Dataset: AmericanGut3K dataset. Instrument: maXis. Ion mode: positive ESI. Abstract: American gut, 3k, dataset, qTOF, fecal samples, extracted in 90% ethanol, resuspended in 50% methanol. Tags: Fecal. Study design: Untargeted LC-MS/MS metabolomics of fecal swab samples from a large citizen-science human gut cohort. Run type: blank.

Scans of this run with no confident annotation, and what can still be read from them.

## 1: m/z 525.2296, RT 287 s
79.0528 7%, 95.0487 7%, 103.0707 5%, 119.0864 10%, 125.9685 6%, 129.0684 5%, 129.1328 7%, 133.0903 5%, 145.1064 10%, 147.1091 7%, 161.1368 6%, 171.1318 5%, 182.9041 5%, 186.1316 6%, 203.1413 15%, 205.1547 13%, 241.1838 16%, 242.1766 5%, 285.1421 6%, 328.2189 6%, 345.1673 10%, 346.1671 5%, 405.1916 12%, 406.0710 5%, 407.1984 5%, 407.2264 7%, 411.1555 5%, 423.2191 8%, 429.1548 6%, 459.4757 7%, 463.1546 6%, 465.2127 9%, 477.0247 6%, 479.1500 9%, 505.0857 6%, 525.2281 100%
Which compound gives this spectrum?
Best ion formula, uncertain: C24H38NaO11+.

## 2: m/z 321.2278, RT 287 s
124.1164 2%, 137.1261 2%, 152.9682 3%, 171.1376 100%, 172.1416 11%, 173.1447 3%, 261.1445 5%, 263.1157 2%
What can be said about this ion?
Likely 2-[2-[2-(2-hydroxyethoxy)ethoxy]ethoxy]ethyl octanoate, CCCCCCCC(=O)OCCOCCOCCOCCO (C16H32O6, [M+H]+). A better scan would help confirm this. Confidence 0.74.
Ranked candidates for C16H32O6 [M+H]+: 2-[2-[2-(2-hydroxyethoxy)ethoxy]ethoxy]ethyl octanoate, CCCCCCCC(=O)OCCOCCOCCOCCO, p=0.74; not listed, p=0.26
Peaks: 171.1376 C10H19O2+

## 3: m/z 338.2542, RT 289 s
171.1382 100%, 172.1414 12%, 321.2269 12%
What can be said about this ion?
Likely 2-[2-[2-(2-hydroxyethoxy)ethoxy]ethoxy]ethyl octanoate, CCCCCCCC(=O)OCCOCCOCCOCCO (C16H32O6, [M+NH4]+). Confidence 0.70.
Ranked candidates for C16H32O6 [M+NH4]+: 2-[2-[2-(2-hydroxyethoxy)ethoxy]ethoxy]ethyl octanoate, CCCCCCCC(=O)OCCOCCOCCOCCO, p=0.70; CCCCC(CC)C(=O)OCCOCCOCCOCCO, p=0.04; not listed, p=0.26
Peaks: 321.2269 C16H33O6+ (NH3 lost); 171.1382 C10H19O2+

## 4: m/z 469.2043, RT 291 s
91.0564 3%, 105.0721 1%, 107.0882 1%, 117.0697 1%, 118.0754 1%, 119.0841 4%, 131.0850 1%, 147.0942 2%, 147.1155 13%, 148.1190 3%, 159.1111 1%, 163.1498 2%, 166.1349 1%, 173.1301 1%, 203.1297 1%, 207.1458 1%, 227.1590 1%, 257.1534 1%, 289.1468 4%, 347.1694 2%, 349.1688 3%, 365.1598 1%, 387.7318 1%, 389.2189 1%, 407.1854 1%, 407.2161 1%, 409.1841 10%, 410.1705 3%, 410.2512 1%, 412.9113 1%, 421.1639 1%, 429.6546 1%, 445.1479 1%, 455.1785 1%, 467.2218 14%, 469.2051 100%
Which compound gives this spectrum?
Best ion formula, uncertain: C21H34NaO10+. A better scan would help confirm this.

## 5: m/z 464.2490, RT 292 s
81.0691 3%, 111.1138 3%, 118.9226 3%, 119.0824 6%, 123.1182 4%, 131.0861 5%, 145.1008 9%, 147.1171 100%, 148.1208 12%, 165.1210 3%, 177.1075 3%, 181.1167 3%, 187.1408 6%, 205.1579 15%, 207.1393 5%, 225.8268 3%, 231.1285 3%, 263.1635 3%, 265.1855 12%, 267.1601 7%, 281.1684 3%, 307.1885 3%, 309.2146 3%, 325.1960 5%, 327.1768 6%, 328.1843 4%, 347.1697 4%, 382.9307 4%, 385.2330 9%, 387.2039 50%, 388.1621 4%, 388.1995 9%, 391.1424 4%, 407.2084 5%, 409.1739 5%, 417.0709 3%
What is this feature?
Best ion formula, uncertain: C21H38NO10+. A better scan would help confirm this. Confidence 0.81.
Peaks: 267.1601 C15H23O4+; 205.1579 C14H21O+; 147.1171 C11H15+; 145.1008 C11H13+; 131.0861 C10H11+

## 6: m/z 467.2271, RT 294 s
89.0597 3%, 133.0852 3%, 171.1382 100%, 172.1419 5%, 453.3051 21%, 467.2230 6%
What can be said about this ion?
Best ion formula, uncertain: C22H36NaO9+. A better scan would help confirm this. Confidence 0.69.
Peaks: 467.2230 precursor; 171.1382 C10H19O2+

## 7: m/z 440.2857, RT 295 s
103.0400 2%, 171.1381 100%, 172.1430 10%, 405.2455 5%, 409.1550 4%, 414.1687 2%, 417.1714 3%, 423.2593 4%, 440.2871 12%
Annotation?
Likely CCCCCCCC(=O)OCCOCCOCCOCCOCCOCC(=O)O (C20H38O9, [M+NH4]+). A better scan would help confirm this. Confidence 0.73.
Ranked candidates for C20H38O9 [M+NH4]+: CCCCCCCC(=O)OCCOCCOCCOCCOCCOCC(=O)O, p=0.73; not listed, p=0.27
Peaks: 440.2871 precursor; 423.2593 C20H39O9+ (NH3 lost); 405.2455 C20H37O8+ (H2O + NH3 lost); 171.1381 C10H19O2+

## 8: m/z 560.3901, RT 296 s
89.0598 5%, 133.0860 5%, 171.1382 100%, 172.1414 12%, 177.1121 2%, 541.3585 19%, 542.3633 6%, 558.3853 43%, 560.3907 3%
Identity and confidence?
Small ions: 171.1382 C10H19O2+.

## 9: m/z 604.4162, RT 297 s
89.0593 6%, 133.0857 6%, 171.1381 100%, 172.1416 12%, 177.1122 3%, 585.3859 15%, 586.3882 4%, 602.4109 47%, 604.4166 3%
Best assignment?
Small ions: 171.1381 C10H19O2+, 89.0593 C4H9O2+.

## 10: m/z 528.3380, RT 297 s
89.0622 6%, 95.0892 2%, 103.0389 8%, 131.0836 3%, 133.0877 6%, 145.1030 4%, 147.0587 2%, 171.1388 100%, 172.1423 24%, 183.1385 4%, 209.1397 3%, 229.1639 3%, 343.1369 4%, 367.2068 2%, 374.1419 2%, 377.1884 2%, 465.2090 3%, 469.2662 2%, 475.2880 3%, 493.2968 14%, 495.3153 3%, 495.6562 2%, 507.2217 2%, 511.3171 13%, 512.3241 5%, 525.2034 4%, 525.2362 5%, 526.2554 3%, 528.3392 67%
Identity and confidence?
Best ion formula, uncertain: C24H50NO11+. A better scan would help confirm this.

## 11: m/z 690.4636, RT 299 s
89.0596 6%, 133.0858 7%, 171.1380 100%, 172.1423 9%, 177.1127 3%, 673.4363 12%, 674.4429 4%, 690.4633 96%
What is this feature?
Likely CCCCCCCC(=O)OCCOCCOCCOCCOCCOCCOCCOCCOCCOCCOCCOCCO (C32H64O14, [M+NH4]+). Class: Fatty Acyls. Confidence 0.78.
Ranked candidates for C32H64O14 [M+NH4]+: CCCCCCCC(=O)OCCOCCOCCOCCOCCOCCOCCOCCOCCOCCOCCOCCO, p=0.78; not listed, p=0.22
Peaks: 690.4633 precursor; 673.4363 C32H65O14+ (NH3 lost); 171.1380 C10H19O2+; 89.0596 C4H9O2+

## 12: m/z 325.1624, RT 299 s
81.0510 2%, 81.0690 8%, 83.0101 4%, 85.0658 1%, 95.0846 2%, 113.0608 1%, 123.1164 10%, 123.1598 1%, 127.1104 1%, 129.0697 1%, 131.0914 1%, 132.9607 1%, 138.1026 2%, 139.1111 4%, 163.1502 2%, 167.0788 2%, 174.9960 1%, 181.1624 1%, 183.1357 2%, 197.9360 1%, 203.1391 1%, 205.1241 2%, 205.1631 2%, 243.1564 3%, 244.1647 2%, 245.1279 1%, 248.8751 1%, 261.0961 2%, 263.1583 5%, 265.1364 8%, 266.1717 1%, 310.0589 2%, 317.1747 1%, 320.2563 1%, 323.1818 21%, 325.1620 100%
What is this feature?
Best ion formula, uncertain: C15H26NaO6+. A better scan would help confirm this.

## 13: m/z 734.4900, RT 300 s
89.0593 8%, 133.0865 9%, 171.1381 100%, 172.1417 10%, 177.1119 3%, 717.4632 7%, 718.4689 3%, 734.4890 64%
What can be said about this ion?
Likely CCCCCCCC(=O)OCCOCCOCCOCCOCCOCCOCCOCCOCCOCCOCCOCCOCCO (C34H68O15, [M+NH4]+). Class: Fatty Acyls. Confidence 0.74.
Ranked candidates for C34H68O15 [M+NH4]+: CCCCCCCC(=O)OCCOCCOCCOCCOCCOCCOCCOCCOCCOCCOCCOCCOCCO, p=0.74; CCCCC(CC)C(=O)OCCOCCOCCOCCOCCOCCOCCOCCOCCOCCOCCOCCOCCO, p=0.04; not listed, p=0.22
Peaks: 734.4890 precursor; 717.4632 C34H69O15+ (NH3 lost); 171.1381 C10H19O2+; 89.0593 C4H9O2+

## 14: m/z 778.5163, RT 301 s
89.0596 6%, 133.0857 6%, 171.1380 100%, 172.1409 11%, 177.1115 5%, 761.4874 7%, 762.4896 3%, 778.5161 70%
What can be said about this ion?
Likely CCCCCCCC(=O)OCCOCCOCCOCCOCCOCCOCCOCCOCCOCCOCCOCCOCCOCCO (C36H72O16, [M+NH4]+). Class: Fatty Acyls. Confidence 0.72.
Ranked candidates for C36H72O16 [M+NH4]+: CCCCCCCC(=O)OCCOCCOCCOCCOCCOCCOCCOCCOCCOCCOCCOCCOCCOCCO, p=0.72; CCCCC(CC)C(=O)OCCOCCOCCOCCOCCOCCOCCOCCOCCOCCOCCOCCOCCOCCO, p=0.04; not listed, p=0.24
Peaks: 778.5161 precursor; 761.4874 C36H73O16+ (NH3 lost); 177.1115 C8H17O4+; 171.1380 C10H19O2+; 89.0596 C4H9O2+

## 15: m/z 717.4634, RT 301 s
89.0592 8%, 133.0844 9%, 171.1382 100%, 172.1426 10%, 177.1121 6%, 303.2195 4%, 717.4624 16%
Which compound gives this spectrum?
Likely CCCCCCCC(=O)OCCOCCOCCOCCOCCOCCOCCOCCOCCOCCOCCOCCOCCO (C34H68O15, [M+H]+). Class: Fatty Acyls. Confidence 0.75.
Ranked candidates for C34H68O15 [M+H]+: CCCCCCCC(=O)OCCOCCOCCOCCOCCOCCOCCOCCOCCOCCOCCOCCOCCO, p=0.75; not listed, p=0.25
Peaks: 717.4624 precursor; 177.1121 C8H17O4+; 171.1382 C10H19O2+; 89.0592 C4H9O2+

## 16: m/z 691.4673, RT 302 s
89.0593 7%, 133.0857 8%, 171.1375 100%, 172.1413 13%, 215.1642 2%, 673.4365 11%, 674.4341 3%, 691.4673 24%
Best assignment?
Likely CCCCCCCC(=O)OCCOCCOCCOCCOCCOCCOCCOCCOCCOCCOCCOCCO (C32H64O14, [M+NH4]+). Class: Fatty Acyls. What was isolated is the M+1 isotope of that ion. Confidence 0.70.
